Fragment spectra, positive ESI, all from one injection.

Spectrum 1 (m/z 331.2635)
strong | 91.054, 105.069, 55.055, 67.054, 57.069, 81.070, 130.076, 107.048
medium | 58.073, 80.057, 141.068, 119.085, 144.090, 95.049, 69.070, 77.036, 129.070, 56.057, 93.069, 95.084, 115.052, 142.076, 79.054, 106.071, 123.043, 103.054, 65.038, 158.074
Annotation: Assigned ions: 105.069 C8H9+, 91.054 C7H7+, 81.070 C6H9+, 67.054 C5H7+, 57.069 C4H9+, 55.055 C4H7+. Tentatively the lipid FA 20:5 ethyl ester (C22H34O2, [M+H]+). (p = 0.57). Retention time: 8.6 min.

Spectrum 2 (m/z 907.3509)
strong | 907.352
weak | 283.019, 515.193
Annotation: Best ion formula, uncertain: C53H58NaO8P2+. Another ion of the same compound would help confirm this. Retention time: 8.7 min.

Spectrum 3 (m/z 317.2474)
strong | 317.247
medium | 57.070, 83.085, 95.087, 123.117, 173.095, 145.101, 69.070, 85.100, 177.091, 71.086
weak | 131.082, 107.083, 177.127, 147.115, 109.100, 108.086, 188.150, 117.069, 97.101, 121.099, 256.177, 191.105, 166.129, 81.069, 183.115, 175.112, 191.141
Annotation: Assigned ions: 173.095 C12H13O+, 123.117 C9H15+, 83.085 C6H11+, 57.070 C4H9+. Composition C21H33O2+; not identified further. Retention time: 8.6 min.

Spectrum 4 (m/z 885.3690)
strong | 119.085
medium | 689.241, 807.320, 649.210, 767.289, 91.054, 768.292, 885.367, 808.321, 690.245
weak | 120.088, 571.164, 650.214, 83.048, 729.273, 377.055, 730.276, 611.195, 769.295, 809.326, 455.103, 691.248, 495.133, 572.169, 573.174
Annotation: Neutral losses: C6H6 to 807.320. [M+H]+ of C53H58O8P2; best candidate, uncertain: CC(C)(c1ccccc1)c1ccc(OP2(=O)OCC3(CO2)COP(=O)(Oc2ccc(C(C)(C)c4ccccc4)cc2C(C)(C)c2ccccc2)OC3)c(C(C)(C)c2ccccc2)c1. This scan alone may not settle the call. (p = 0.64). Retention time: 8.7 min.
Possible structures for C53H58O8P2 [M+H]+ (probability): CC(C)(c1ccccc1)c1ccc(OP2(=O)OCC3(CO2)COP(=O)(Oc2ccc(C(C)(C)c4ccccc4)cc2C(C)(C)c2ccccc2)OC3)c(C(C)(C)c2ccccc2)c1: 0.64 | other: 0.36

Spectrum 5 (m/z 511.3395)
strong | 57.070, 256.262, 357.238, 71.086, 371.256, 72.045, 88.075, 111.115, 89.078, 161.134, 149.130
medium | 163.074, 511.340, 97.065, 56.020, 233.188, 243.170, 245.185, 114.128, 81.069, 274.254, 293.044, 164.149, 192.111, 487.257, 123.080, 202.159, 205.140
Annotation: Best ion formula, uncertain: C30H48NaO5+. This scan alone may not settle the call. Retention time: 8.7 min.

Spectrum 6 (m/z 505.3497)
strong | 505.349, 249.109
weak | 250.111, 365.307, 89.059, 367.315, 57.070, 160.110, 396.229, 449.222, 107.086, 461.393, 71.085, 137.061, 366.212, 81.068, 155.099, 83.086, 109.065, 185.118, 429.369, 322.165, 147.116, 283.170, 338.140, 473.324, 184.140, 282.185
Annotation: Best ion formula, uncertain: C28H50NaO6+. This scan alone may not settle the call. (p = 0.81). Retention time: 8.6 min.

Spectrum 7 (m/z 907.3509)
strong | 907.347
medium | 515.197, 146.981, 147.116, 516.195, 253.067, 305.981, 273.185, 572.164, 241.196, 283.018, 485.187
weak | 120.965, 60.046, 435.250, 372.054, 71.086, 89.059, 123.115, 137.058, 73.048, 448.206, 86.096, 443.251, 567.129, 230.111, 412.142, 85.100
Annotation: By mass alone: 147.116 C11H15+, 89.059 C4H9O2+, 71.086 C5H11+. Commonly read as 89.059 (polyethylene glycol unit), though other structures fit. Formula: undetermined. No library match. Retention time: 8.8 min.

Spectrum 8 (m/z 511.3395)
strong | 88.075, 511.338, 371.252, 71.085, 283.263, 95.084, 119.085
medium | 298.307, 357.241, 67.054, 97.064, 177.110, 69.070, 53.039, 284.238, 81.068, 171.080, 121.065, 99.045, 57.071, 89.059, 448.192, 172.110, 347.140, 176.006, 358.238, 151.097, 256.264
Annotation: By mass alone: 95.084 C7H11+, 88.075 C4H10NO+, 71.085 C5H11+. Formula: undetermined. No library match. Retention time: 8.6 min.

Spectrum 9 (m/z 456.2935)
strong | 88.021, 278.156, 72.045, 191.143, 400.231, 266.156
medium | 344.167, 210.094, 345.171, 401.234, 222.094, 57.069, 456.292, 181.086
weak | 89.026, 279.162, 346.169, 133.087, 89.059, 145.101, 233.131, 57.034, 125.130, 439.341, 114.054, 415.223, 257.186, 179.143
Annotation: Neutral losses: C4H8 to 400.231. Tentative formulas, best first: C28H42NO2S+ (score 0.73, explains 81%). Assuming C28H42NO2S+: fragments: 278.156 C16H24NOS+, 88.021 C3H6NS+. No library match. Retention time: 8.6 min.

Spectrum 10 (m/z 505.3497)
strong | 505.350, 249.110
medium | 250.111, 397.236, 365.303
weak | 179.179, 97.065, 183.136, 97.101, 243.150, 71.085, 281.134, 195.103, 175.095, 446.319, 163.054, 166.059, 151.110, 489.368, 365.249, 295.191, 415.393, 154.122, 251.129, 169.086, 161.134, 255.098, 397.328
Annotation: Main product ions: 249.110 C12H18NaO4+, 179.179 C13H23+. Best ion formula, uncertain: C28H50NaO6+. (p = 0.83). Retention time: 8.7 min.

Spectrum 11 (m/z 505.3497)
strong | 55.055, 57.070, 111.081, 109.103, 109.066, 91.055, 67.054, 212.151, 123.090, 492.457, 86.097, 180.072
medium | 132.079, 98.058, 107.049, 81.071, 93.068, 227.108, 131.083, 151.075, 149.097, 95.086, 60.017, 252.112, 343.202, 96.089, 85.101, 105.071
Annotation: By mass alone: 111.081 C7H11O+, 57.070 C4H9+, 55.055 C4H7+. Formula: undetermined. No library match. Retention time: 8.7 min.

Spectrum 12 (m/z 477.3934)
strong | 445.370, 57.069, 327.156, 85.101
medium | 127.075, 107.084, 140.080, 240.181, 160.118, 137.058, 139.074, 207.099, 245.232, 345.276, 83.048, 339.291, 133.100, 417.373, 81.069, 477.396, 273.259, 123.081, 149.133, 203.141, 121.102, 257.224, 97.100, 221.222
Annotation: Neutral losses: C2H4O2 to 417.373. Main product ions: 85.101 C6H13+, 57.069 C4H9+. Best ion formula, uncertain: C30H53O4+. Retention time: 8.7 min.

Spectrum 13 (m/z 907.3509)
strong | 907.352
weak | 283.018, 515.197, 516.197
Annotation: Best ion formula, uncertain: C53H58NaO8P2+. Another ion of the same compound would help confirm this. Retention time: 8.8 min.

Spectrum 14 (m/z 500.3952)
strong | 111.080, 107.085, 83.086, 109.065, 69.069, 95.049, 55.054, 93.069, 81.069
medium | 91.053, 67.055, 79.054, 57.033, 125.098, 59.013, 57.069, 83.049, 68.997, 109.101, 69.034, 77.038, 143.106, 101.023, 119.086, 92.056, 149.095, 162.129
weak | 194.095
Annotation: Best ion formula, uncertain: C28H54NO6+. Another ion of the same compound would help confirm this. (p = 0.81). Retention time: 8.6 min.

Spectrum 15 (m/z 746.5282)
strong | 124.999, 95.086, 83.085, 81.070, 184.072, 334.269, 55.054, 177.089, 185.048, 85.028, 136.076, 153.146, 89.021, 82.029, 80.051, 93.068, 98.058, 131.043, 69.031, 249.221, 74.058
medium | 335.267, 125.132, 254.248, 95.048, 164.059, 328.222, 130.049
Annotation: By mass alone: 95.086 C7H11+, 83.085 C6H11+, 81.070 C6H9+. Formula: undetermined. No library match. Retention time: 8.7 min.

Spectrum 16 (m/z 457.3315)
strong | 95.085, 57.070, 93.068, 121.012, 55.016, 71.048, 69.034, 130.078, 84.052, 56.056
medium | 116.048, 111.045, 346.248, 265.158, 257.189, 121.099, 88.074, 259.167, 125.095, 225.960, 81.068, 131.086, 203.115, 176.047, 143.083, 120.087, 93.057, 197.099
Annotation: Fragment formulas: 257.189 C18H25O+, 131.086 C10H11+, 95.085 C7H11+, 71.048 C4H7O+, 69.034 C4H5O+, 57.070 C4H9+. C29H45O4+; most likely C29H44O4 as [M+H]+. No structure assigned. Retention time: 8.7 min.

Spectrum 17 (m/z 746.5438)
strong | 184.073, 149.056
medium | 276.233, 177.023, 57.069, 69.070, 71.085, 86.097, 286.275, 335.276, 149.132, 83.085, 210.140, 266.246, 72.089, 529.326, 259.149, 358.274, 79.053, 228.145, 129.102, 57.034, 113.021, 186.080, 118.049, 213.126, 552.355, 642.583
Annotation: By mass alone: 71.085 C5H11+, 69.070 C5H9+, 57.069 C4H9+. Formula: undetermined. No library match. Retention time: 8.6 min.

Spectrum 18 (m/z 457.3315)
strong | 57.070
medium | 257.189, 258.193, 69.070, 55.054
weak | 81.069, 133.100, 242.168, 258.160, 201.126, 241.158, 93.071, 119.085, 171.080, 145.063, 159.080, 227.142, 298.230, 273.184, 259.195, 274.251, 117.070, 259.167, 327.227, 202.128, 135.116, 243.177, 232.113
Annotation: Fragments: 257.189 C18H25O+, 69.070 C5H9+, 57.070 C4H9+. Best ion formula, uncertain: C29H45O4+. (p = 0.58). Retention time: 8.7 min.

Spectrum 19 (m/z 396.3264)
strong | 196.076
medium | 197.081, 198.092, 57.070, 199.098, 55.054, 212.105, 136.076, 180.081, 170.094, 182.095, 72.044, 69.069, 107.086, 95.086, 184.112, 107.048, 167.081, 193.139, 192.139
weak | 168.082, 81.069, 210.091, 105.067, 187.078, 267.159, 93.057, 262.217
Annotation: Best ion formula, uncertain: C27H42NO+. This scan alone may not settle the call. Retention time: 8.7 min.

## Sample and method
Species: Tunicata
Mass spectrometer: 6545 Q-TOF LC/MS
Preparation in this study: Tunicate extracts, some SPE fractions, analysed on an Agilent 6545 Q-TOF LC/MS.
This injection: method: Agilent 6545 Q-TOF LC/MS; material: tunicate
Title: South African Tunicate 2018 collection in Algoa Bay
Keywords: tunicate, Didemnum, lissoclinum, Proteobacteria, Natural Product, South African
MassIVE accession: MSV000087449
